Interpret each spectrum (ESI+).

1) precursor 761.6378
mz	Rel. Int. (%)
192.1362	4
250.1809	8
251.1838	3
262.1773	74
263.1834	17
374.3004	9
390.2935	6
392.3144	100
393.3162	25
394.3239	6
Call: Tentative composition C44H86N2NaO6+. A better scan would help confirm this. Confidence 0.88. Retention 7.5 min.
Fragment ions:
- 192.1362 C10H19NNaO+
- 250.1809 C15H24NO2+
- 262.1773 C14H25NNaO2+
- 374.3004 C22H41NNaO2+

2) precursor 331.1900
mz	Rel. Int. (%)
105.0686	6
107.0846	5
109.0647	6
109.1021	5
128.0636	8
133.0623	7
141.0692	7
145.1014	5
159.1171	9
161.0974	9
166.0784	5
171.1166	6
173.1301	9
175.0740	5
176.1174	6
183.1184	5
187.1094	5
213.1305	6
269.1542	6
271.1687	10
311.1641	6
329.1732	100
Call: Tentative composition C20H27O4+. Retention 3.0 min.

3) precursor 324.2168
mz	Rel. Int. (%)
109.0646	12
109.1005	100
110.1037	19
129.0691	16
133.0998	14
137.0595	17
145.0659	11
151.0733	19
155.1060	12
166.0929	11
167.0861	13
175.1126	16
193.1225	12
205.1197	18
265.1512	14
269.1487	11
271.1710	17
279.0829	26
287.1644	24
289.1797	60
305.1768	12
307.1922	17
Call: Tentative composition C18H30NO4+. Confidence 0.87. Retention 3.0 min.
Fragment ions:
- 109.0646 C7H9O+
- 109.1005 C8H13+
- 129.0691 C10H9+
- 137.0595 C8H9O2+
- 155.1060 C9H15O2+
- 167.0861 C13H11+
- 175.1126 C12H15O+
- 193.1225 C12H17O2+
- 289.1797 C18H25O3+ loss of H2O + NH3
- 307.1922 C18H27O4+ loss of NH3

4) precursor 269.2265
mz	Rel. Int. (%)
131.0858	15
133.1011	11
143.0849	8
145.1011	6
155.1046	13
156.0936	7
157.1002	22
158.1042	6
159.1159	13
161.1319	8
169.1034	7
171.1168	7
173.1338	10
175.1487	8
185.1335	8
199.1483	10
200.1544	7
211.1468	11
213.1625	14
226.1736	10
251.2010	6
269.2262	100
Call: Tentative composition C20H29+. Confidence 0.84. Retention 5.1 min.
Fragment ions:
- 131.0858 C10H11+
- 133.1011 C10H13+
- 143.0849 C11H11+
- 145.1011 C11H13+
- 156.0936 C12H12+•
- 157.1002 C12H13+
- 159.1159 C12H15+
- 161.1319 C12H17+
- 171.1168 C13H15+ loss of C7H14
- 175.1487 C13H19+ loss of C7H10
- 185.1335 C14H17+ loss of C6H12
- 199.1483 C15H19+ loss of C5H10
- 211.1468 C16H19+ loss of C4H10
- 213.1625 C16H21+ loss of C4H8
- 269.2262 C20H29+ precursor

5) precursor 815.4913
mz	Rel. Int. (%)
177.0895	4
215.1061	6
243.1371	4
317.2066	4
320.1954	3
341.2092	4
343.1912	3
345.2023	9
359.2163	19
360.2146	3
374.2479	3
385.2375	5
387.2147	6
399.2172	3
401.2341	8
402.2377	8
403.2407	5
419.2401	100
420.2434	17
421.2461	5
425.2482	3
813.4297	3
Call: Tentative composition C44H72NaO12+. Confidence 0.55. Retention 3.5 min.
Fragment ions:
- 177.0895 C9H14NaO2+
- 215.1061 C14H15O2+
- 317.2066 C18H30NaO3+
- 345.2023 C19H30NaO4+
- 385.2375 C24H33O4+
- 401.2341 C24H33O5+

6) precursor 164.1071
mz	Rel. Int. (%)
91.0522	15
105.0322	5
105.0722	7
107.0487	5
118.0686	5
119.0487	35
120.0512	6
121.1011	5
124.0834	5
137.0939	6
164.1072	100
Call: The ion is C10H14NO+. Retention 2.9 min.

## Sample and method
Organism: Cyanobacteria
Mass spectrometer: maXis
Title: Cyanobacteria Plate 32 33 34
